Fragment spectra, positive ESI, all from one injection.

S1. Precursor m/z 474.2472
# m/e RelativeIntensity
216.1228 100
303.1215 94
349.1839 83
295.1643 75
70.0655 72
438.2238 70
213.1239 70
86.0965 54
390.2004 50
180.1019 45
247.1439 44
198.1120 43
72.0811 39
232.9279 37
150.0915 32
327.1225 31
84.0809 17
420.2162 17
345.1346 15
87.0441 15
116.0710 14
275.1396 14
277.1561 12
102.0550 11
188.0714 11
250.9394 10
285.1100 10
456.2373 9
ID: Ion formula probably C21H36N3O9+. This scan alone may not settle the call. tR 1.1 min.
Ranked candidates for C21H35N3O9 [M+H]+: CC(C)C(NCC(=O)C(O)C(O)C(O)CO)C(=O)N1CCCC1C(=O)N1CCCC1C(=O)O (in silico), p=13%; other, p=87%
Peaks: 438.2238 C21H32N3O7+ (loss of 2 H2O); 390.2004 C20H28N3O5+ (loss of CH8O4); 345.1346 C19H21O6+; 327.1225 C19H19O5+; 295.1643 C15H23N2O4+; 277.1561 C15H21N2O3+; 247.1439 C14H19N2O2+; 216.1228 C10H18NO4+; 213.1239 C10H17N2O3+; 198.1120 C10H16NO3+; 188.0714 C11H10NO2+; 180.1019 C10H14NO2+; 150.0915 C9H12NO+; 116.0710 C5H10NO2+; 102.0550 C4H8NO2+; 87.0441 C4H7O2+; 86.0965 C5H12N+; 84.0809 C5H10N+; 72.0811 C4H10N+; 70.0655 C4H8N+

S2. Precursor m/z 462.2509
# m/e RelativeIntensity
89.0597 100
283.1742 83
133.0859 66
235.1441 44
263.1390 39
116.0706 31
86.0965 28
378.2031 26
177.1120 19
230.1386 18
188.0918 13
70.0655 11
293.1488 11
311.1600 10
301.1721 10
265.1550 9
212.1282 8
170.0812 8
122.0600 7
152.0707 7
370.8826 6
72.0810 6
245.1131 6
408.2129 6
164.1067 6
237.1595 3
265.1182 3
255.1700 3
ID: Fragments with one fitting formula: 116.0706 C5H10NO2+, 89.0597 C4H9O2+, 86.0965 C5H12N+, 72.0810 C4H10N+, 70.0655 C4H8N+. Possible markers: 89.0597 (polyethylene glycol unit), 86.0965 (leucine or isoleucine immonium). tR 1.0 min.

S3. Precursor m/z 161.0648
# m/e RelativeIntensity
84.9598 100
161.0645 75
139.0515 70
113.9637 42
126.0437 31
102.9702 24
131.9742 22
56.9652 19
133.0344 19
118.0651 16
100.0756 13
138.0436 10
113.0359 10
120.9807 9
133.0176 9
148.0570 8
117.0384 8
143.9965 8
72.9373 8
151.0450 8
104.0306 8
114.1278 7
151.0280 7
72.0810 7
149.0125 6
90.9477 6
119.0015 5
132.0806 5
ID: Mass differences fit C2H4 to 133.0344. tR 1.1 min.

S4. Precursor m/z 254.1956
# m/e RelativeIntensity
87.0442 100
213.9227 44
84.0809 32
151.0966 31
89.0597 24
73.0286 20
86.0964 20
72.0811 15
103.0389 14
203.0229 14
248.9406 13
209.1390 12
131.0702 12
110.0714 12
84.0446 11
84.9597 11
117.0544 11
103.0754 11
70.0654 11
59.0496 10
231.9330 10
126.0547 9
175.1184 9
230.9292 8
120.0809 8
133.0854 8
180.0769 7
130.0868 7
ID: Ion formula probably C11H28NO5+. This scan alone may not settle the call. tR 1.0 min.
Peaks: 209.1390 C9H21O5+ (loss of C2H7N); 151.0966 C6H15O4+; 131.0702 C6H11O3+; 117.0544 C5H9O3+; 103.0754 C5H11O2+; 103.0389 C4H7O3+; 89.0597 C4H9O2+; 87.0442 C4H7O2+; 73.0286 C3H5O2+; 59.0496 C3H7O+

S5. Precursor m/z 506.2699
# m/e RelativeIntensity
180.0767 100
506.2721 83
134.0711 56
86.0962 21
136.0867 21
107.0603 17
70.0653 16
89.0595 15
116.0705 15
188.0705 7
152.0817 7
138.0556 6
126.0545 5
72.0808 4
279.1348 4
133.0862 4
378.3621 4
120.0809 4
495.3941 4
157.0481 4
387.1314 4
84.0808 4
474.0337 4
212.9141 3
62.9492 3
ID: Fragments with one fitting formula: 138.0556 C7H8NO2+, 136.0867 C7H10N3+, 116.0705 C5H10NO2+, 107.0603 C6H7N2+, 89.0595 C4H9O2+, 86.0962 C5H12N+, 70.0653 C4H8N+. Possible markers: 89.0595 (polyethylene glycol unit), 86.0962 (leucine or isoleucine immonium), 70.0653 (proline immonium). Tentative formulas, best first: C22H40N3O10+, score 0.09. tR 1.1 min.

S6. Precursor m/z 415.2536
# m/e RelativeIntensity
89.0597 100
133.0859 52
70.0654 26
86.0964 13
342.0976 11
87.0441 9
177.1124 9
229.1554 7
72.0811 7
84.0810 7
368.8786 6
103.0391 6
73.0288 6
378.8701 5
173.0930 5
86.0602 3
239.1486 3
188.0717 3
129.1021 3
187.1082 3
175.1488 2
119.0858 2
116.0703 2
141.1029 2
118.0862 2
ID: Fragments with one fitting formula: 103.0391 C4H7O3+, 89.0597 C4H9O2+, 87.0441 C4H7O2+, 86.0964 C5H12N+, 84.0810 C5H10N+, 73.0288 C3H5O2+, 72.0811 C4H10N+, 70.0654 C4H8N+. Possible markers: 89.0597 (polyethylene glycol unit), 70.0654 (proline immonium). tR 1.0 min.

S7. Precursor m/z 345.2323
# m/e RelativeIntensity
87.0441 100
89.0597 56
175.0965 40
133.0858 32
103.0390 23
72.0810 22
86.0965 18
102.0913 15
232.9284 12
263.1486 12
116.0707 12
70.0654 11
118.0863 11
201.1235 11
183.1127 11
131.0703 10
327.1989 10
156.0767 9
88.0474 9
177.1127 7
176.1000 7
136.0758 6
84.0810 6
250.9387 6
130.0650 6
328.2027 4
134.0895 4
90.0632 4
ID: Fragments with one fitting formula: 130.0650 C9H8N+, 118.0863 C5H12NO2+, 116.0707 C5H10NO2+, 103.0390 C4H7O3+, 89.0597 C4H9O2+, 87.0441 C4H7O2+, 86.0965 C5H12N+, 84.0810 C5H10N+, 72.0810 C4H10N+, 70.0654 C4H8N+. Possible markers: 89.0597 (polyethylene glycol unit), 86.0965 (leucine or isoleucine immonium). tR 1.0 min.

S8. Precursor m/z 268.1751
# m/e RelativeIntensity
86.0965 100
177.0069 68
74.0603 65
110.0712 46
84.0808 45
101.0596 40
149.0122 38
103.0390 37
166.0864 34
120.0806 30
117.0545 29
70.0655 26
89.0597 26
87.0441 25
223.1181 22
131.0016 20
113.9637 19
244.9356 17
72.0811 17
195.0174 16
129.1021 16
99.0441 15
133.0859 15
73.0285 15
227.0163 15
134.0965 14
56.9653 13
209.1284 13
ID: Ion formula probably C11H26NO6+. The call may need more than this one scan. tR 1.0 min.
Peaks: 223.1181 C9H19O6+ (loss of C2H7N); 166.0864 C9H12NO2+; 117.0545 C5H9O3+; 103.0390 C4H7O3+; 101.0596 C5H9O2+; 99.0441 C5H7O2+; 89.0597 C4H9O2+; 87.0441 C4H7O2+; 73.0285 C3H5O2+

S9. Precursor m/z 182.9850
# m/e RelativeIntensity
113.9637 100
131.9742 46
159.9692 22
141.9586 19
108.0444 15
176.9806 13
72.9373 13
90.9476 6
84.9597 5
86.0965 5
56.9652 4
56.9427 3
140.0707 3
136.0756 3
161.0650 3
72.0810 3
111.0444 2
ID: Reads as inorganic or metal-containing ion. tR 1.1 min.

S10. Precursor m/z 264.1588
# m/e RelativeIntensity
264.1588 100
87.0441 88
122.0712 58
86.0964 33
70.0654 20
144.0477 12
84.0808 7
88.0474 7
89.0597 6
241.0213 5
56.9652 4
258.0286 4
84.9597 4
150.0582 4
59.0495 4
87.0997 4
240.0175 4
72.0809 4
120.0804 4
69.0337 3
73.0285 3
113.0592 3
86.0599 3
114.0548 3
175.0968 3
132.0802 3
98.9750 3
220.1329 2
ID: Fragments with one fitting formula: 89.0597 C4H9O2+, 87.0441 C4H7O2+, 86.0964 C5H12N+, 84.0808 C5H10N+, 70.0654 C4H8N+. Possible markers: 86.0964 (leucine or isoleucine immonium), 70.0654 (proline immonium). tR 1.0 min.

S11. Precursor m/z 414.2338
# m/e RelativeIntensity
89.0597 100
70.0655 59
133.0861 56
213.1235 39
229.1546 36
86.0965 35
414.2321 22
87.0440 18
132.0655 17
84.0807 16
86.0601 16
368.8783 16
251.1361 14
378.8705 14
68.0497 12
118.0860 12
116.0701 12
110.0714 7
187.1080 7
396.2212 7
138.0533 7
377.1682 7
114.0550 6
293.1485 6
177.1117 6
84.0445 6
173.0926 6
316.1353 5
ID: Ion formula probably C17H36NO10+. tR 1.1 min.
Peaks: 414.2321 C17H36NO10+ precursor; 396.2212 C17H34NO9+ (loss of H2O); 177.1117 C8H17O4+; 132.0655 C5H10NO3+; 118.0860 C5H12NO2+; 116.0701 C5H10NO2+; 114.0550 C5H8NO2+; 89.0597 C4H9O2+; 87.0440 C4H7O2+; 86.0965 C5H12N+; 86.0601 C4H8NO+; 84.0807 C5H10N+; 84.0445 C4H6NO+; 70.0655 C4H8N+; 68.0497 C4H6N+

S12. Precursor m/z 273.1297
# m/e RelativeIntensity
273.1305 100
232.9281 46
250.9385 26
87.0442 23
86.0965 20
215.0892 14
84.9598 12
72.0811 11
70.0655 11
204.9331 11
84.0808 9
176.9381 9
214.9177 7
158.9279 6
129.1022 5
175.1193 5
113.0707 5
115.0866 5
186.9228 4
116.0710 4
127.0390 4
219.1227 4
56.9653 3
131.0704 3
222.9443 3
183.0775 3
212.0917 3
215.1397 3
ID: Reads as inorganic or metal-containing ion. This scan alone may not settle the call. tR 1.1 min.

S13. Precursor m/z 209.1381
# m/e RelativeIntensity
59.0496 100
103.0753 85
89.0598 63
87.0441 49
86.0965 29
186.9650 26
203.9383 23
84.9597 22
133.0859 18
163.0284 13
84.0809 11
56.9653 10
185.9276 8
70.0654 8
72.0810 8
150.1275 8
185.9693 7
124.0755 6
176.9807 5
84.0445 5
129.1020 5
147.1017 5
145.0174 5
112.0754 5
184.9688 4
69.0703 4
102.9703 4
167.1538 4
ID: Fragments with one fitting formula: 147.1017 C7H15O3+, 89.0598 C4H9O2+, 86.0965 C5H12N+, 84.0809 C5H10N+, 84.0445 C4H6NO+, 72.0810 C4H10N+, 70.0654 C4H8N+, 59.0496 C3H7O+. Possible markers: 89.0598 (polyethylene glycol unit), 86.0965 (leucine or isoleucine immonium). tR 1.0 min.

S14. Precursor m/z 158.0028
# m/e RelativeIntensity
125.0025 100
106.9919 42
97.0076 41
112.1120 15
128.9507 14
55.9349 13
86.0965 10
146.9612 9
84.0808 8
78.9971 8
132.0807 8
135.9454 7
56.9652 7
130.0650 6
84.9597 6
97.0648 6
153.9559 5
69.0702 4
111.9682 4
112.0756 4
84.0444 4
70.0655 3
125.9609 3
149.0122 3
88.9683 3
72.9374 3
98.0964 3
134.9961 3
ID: Not annotated. tR 1.0 min.

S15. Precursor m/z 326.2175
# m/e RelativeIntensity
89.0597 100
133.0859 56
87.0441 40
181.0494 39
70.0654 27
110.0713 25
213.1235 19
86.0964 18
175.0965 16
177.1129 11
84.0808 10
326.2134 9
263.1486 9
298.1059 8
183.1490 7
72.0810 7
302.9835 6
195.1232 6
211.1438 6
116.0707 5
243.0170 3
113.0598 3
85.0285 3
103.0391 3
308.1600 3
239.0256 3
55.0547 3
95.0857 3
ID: Composition C14H32NO7+; not identified further. This scan alone may not settle the call. tR 1.0 min.
Peaks: 326.2134 C14H32NO7+ precursor; 263.1486 C12H23O6+ (loss of C2H9NO); 195.1232 C8H19O5+; 177.1129 C8H17O4+; 175.0965 C8H15O4+; 89.0597 C4H9O2+; 87.0441 C4H7O2+

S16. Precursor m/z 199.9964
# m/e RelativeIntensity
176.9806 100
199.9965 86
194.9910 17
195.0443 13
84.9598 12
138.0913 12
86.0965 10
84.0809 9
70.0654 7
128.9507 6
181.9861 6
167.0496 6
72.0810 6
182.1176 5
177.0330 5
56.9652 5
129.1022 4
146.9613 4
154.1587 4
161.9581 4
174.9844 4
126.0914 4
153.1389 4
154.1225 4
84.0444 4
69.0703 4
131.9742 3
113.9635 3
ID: Likely iron adduct ion: FeC2H9N4O2Na+. tR 1.0 min.

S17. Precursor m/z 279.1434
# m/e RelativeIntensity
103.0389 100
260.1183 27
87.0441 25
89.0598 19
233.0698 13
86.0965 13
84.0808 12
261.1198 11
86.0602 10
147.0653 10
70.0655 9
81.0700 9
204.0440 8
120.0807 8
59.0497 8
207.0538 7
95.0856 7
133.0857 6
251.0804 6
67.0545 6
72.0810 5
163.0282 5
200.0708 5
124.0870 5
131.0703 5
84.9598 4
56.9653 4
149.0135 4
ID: Fragments with one fitting formula: 120.0807 C8H10N+, 103.0389 C4H7O3+, 95.0856 C7H11+, 89.0598 C4H9O2+, 87.0441 C4H7O2+, 86.0965 C5H12N+, 86.0602 C4H8NO+, 84.0808 C5H10N+, 81.0700 C6H9+, 72.0810 C4H10N+, 70.0655 C4H8N+, 67.0545 C5H7+, 59.0497 C3H7O+. Possible markers: 89.0598 (polyethylene glycol unit). tR 1.0 min.

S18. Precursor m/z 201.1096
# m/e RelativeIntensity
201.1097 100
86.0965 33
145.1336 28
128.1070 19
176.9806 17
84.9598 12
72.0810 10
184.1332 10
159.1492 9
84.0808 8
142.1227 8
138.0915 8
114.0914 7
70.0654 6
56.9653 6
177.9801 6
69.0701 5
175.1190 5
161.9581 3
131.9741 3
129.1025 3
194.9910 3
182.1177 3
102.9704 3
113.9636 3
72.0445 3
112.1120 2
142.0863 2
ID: Fragments with one fitting formula: 129.1025 C6H13N2O+, 84.0808 C5H10N+, 72.0810 C4H10N+, 70.0654 C4H8N+. Possible markers: 84.0808 (lysine or pipecolate immonium), 70.0654 (proline immonium). tR 1.1 min.

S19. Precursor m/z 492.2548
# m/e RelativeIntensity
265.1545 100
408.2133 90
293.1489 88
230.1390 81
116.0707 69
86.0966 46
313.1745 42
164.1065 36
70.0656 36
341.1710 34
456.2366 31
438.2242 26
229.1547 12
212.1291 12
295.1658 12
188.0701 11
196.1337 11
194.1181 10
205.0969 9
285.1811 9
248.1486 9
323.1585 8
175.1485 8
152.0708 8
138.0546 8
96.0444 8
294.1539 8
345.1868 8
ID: C21H38N3O10+; most likely C21H37N3O10 as [M+H]+. No structure assigned. Class: Carboxylic acids and derivatives. tR 1.0 min.
Ranked candidates for C21H37N3O10 [M+H]+: CC(C)CC(NCC(=O)C(O)C(O)C(O)CO)C(=O)NC(C(=O)N1CCCC1C(=O)O)C(C)O (in silico), p=9%; CCC(C)C(NCC(=O)C(O)C(O)C(O)CO)C(=O)NC(C(=O)N1CCCC1C(=O)O)C(C)O (in silico), p=5%; other, p=86%
Peaks: 456.2366 C21H34N3O8+ (loss of 2 H2O); 438.2242 C21H32N3O7+ (loss of 3 H2O); 408.2133 C20H30N3O6+ (loss of CH8O4); 345.1868 C12H29N2O9+; 341.1710 C16H25N2O6+; 313.1745 C15H25N2O5+; 295.1658 C15H23N2O4+; 285.1811 C14H25N2O4+; 265.1545 C14H21N2O3+; 248.1486 C11H22NO5+; 230.1390 C11H20NO4+; 229.1547 C11H21N2O3+; 212.1291 C11H18NO3+; 205.0969 C11H13N2O2+; 196.1337 C11H18NO2+; 194.1181 C11H16NO2+; 188.0701 C11H10NO2+; 175.1485 C13H19+; 164.1065 C10H14NO+; 152.0708 C8H10NO2+; 138.0546 C7H8NO2+; 116.0707 C5H10NO2+; 96.0444 C5H6NO+; 86.0966 C5H12N+; 70.0656 C4H8N+

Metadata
Sample origin: Homo sapiens
MS platform: Q Exactive
Study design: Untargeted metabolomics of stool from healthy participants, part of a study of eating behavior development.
Clinical group: healthy
Method: C18 RP-UHPLC, Q Exactive, positive mode
Material: stool
Extract: ethanol-water (9:1)
Study: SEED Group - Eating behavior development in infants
Keywords: Metabolomics
MassIVE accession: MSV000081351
